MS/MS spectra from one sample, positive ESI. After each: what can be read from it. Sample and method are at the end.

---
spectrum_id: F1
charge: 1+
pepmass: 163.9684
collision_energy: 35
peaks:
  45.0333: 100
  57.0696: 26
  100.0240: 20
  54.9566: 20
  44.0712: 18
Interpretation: Formula: undetermined. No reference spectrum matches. RT 11.4 min.

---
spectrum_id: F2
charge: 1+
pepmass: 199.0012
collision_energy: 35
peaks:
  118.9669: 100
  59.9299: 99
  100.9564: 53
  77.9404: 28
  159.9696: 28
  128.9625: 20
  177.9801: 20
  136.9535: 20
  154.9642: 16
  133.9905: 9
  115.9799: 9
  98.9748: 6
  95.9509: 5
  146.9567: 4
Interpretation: Reads as inorganic or metal-containing ion. RT 11.4 min.

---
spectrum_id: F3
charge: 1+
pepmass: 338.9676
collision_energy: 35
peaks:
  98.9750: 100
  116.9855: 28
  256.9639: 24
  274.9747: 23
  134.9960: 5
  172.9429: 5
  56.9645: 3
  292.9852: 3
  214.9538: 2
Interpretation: Reads as inorganic or metal-containing ion. RT 11.4 min.

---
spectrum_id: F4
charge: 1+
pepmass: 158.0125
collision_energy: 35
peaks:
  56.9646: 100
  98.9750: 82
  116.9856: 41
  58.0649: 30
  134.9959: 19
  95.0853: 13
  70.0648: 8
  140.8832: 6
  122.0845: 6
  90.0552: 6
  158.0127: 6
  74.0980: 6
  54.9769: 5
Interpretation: Reads as inorganic or metal-containing ion. RT 11.4 min.

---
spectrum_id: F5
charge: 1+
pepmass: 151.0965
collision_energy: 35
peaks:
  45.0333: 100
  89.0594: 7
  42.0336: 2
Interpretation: Likely Triethylene glycol, OCCOCCOCCO (C6H14O4, [M+H]+). Class: Organooxygen compounds. RT 11.4 min.
Possible structures for C6H14O4 [M+H]+ (probability): Triethylene glycol, OCCOCCOCCO (0.77); not listed (0.23)
Peaks: 45.0333 = C2H5O+; 89.0594 = C4H9O2+ (*CCOCCO)

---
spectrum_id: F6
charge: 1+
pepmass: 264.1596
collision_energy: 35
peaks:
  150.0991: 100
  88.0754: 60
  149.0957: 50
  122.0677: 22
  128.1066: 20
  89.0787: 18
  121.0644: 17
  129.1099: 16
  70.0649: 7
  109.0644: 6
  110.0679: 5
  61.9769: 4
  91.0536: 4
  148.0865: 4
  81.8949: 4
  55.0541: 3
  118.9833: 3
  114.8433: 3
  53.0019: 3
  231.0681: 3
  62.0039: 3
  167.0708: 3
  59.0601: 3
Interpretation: Ion C15H22NO3+, likely [M+H]+ of C15H21NO3; structure open. Some main peaks are unassigned, so the spectrum may be mixed. RT 11.4 min.

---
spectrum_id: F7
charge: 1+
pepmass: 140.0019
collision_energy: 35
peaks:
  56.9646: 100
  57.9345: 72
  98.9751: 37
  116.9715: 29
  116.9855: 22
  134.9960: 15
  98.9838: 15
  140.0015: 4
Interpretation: Reads as inorganic or metal-containing ion. RT 11.4 min.

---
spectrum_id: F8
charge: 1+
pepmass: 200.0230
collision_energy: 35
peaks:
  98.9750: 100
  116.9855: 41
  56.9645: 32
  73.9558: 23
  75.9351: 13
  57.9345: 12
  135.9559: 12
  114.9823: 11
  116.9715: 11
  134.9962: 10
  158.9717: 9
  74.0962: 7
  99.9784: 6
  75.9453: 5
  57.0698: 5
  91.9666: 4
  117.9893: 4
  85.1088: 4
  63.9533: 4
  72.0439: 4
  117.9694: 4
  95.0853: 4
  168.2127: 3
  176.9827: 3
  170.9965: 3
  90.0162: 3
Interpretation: Reads as inorganic or metal-containing ion. RT 11.4 min.

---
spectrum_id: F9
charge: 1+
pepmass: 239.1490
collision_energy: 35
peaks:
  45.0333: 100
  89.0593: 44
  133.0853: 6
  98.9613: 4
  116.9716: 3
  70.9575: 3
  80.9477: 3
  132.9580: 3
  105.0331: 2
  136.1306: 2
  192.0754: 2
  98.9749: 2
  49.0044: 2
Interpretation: [M+H]+ of C10H22O6; probably pentaethylene glycol, OCCOCCOCCOCCOCCO or a near isomer. RT 11.4 min.
Possible structures for C10H22O6 [M+H]+ (probability): pentaethylene glycol, OCCOCCOCCOCCOCCO (0.48); not listed (0.52)
Peaks: 45.0333 = C2H5O+; 89.0593 = C4H9O2+; 133.0853 = C6H13O3+

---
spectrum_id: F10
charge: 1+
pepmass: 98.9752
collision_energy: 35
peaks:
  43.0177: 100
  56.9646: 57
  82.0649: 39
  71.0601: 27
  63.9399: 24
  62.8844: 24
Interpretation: Precursor loses C2H2O to 56.9646. Formula: undetermined. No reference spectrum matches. RT 11.4 min.

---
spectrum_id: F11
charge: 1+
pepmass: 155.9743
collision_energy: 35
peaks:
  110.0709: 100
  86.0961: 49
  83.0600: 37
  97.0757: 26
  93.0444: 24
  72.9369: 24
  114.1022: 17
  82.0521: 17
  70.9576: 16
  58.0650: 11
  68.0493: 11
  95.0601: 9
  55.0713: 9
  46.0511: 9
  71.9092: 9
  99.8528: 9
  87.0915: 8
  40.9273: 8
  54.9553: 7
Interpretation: Formula: undetermined. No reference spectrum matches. RT 11.4 min.

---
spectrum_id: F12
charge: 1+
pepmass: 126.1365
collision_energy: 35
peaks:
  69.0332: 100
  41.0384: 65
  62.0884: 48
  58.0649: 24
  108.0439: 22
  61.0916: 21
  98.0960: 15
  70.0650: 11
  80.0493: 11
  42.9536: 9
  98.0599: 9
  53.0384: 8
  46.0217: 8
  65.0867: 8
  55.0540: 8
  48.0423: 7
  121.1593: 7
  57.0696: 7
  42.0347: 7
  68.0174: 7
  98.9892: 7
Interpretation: Formula: undetermined. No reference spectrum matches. RT 11.4 min.

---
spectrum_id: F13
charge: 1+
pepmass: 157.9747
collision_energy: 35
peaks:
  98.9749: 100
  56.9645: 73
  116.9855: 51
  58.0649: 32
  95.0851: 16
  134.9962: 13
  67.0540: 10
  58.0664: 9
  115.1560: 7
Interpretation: Reads as inorganic or metal-containing ion. The spectrum may be mixed. RT 11.4 min.

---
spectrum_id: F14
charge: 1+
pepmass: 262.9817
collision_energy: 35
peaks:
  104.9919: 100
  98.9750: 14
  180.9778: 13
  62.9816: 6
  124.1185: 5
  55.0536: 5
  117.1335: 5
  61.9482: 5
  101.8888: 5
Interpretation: Reads as inorganic or metal-containing ion. A better scan would help confirm this. RT 11.4 min.

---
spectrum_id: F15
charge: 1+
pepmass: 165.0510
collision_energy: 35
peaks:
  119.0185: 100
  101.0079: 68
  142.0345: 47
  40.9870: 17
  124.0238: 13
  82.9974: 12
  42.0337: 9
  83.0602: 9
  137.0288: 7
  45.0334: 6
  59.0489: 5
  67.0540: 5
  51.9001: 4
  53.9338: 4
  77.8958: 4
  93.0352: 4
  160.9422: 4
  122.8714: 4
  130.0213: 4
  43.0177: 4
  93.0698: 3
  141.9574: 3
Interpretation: Reads as magnesium adduct ion (MgC6H9N2O2+). RT 11.5 min.

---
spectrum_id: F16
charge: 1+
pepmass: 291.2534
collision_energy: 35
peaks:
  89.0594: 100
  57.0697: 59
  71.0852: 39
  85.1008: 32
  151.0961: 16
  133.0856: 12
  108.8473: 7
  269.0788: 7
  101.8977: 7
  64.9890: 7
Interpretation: [M+H]+ of C16H34O4; probably 2-[2-(2-decoxyethoxy)ethoxy]ethanol, CCCCCCCCCCOCCOCCOCCO or a near isomer. Class: Organooxygen compounds. RT 11.5 min.
Possible structures for C16H34O4 [M+H]+ (probability): 2-[2-(2-decoxyethoxy)ethoxy]ethanol, CCCCCCCCCCOCCOCCOCCO (0.72); not listed (0.28)
Peaks: 57.0697 = C4H9+; 71.0852 = C5H11+; 85.1008 = C6H13+; 151.0961 = C6H15O4+

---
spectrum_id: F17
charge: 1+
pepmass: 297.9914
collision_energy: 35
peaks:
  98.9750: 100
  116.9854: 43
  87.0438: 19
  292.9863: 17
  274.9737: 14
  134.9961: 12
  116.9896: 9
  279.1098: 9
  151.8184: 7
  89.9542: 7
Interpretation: Reads as inorganic or metal-containing ion. RT 11.5 min.

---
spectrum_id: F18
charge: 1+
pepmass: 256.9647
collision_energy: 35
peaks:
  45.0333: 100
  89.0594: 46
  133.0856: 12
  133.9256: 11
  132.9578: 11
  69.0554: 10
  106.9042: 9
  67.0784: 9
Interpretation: Low-mass fragments fit 45.0333 C2H5O+. Formula: undetermined. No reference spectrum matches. RT 11.5 min.

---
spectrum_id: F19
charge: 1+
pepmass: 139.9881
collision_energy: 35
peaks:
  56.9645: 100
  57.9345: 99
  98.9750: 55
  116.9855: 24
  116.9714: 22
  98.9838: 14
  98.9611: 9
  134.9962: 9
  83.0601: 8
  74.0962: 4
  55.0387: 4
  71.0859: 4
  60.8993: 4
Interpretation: Reads as inorganic or metal-containing ion. The spectrum may be mixed. RT 11.5 min.

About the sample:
Species: Homo sapiens
MS platform: Thermo Orbitrap Fusion Lumos Tribrid
Clinical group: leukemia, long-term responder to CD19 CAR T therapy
Method: HILIC positive
Time: day 28 after CAR T infusion
Material: bone marrow serum
Treatment: CD19 CAR T cell therapy
Sample metadata: outcome: Long-term responders
Title: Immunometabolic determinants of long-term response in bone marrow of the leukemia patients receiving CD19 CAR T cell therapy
